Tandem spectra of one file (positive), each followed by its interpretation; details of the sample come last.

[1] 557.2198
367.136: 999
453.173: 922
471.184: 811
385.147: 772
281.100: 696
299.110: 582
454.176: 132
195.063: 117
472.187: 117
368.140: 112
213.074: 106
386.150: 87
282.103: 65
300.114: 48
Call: Not annotated. tR 15.0 min.

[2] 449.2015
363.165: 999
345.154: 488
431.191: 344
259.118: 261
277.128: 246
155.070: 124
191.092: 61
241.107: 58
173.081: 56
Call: Fragments with one fitting formula: 173.081 C8H13O4+, 155.070 C8H11O3+. tR 15.0 min.

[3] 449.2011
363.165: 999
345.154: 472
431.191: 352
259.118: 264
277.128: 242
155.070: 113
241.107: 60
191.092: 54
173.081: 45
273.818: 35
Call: Fragments with one fitting formula: 155.070 C8H11O3+. tR 15.1 min.

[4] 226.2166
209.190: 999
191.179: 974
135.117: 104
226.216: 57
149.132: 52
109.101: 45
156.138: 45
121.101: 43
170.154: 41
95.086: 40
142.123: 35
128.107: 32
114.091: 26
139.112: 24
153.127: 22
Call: Unassigned. tR 15.2 min.

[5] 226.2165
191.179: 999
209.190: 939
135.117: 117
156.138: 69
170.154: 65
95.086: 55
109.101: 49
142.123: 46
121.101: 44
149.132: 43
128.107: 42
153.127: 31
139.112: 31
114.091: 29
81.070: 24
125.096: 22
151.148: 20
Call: Fragments with one fitting formula: 170.154 C10H20NO+, 156.138 C9H18NO+, 95.086 C7H11+. tR 15.4 min.

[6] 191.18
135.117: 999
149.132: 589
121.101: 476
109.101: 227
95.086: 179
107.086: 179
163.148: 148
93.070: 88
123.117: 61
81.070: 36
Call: Fragments with one fitting formula: 163.148 C12H19+, 149.132 C11H17+, 135.117 C10H15+, 123.117 C9H15+, 121.101 C9H13+, 109.101 C8H13+, 107.086 C8H11+, 95.086 C7H11+, 93.070 C7H9+. tR 15.4 min.

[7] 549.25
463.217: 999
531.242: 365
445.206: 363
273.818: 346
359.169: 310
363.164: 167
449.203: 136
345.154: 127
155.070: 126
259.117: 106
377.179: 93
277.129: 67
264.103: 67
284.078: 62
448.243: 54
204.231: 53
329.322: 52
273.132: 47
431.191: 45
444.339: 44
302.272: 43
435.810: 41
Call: Fragments with one fitting formula: 155.070 C8H11O3+. tR 16.3 min.

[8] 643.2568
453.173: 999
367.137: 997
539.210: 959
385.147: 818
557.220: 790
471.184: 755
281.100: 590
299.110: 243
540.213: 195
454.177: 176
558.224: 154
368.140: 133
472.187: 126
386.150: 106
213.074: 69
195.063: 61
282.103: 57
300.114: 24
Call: Unassigned. tR 16.3 min.

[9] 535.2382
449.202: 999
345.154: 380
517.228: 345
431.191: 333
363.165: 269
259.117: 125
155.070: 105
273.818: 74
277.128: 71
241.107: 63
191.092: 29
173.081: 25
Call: Fragments with one fitting formula: 155.070 C8H11O3+. tR 16.4 min.

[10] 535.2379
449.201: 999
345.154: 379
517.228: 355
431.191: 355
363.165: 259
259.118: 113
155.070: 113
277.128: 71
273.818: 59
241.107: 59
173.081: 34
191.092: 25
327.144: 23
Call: Fragments with one fitting formula: 155.070 C8H11O3+. tR 16.5 min.

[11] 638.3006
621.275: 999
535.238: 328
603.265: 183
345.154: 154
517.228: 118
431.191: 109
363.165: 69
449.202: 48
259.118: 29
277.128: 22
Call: No confident match or formula. tR 16.5 min.

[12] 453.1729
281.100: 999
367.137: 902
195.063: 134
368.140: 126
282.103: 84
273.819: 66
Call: No annotation. tR 16.6 min.

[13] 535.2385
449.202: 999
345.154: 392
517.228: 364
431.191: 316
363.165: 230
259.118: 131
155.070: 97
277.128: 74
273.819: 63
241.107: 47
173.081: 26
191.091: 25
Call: Fragments with one fitting formula: 155.070 C8H11O3+. tR 16.6 min.

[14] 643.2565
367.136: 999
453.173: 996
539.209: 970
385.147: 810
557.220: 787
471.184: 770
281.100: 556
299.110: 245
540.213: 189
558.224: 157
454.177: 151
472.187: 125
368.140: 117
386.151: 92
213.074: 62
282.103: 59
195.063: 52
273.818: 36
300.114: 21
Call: No annotation. tR 16.7 min.

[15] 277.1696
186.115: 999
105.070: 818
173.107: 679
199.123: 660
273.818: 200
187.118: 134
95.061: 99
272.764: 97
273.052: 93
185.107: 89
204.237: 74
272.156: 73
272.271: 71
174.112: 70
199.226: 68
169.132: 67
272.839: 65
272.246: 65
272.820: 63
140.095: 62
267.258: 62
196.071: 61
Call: Fragments with one fitting formula: 173.107 C11H13N2+, 105.070 C8H9+, 95.061 C5H7N2+. tR 17.3 min.

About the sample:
Source given for the study: Bacteria
Acquired on: LTQ Orbitrap
Strain: isolate KP130
Material: fermentation extract (cells and resin, ethyl acetate)
Method: LTQ Orbitrap positive mode
Medium: ISP-2 broth with sea salt
Data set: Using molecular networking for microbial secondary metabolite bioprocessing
Tags: Actinomycetes, Bacillus
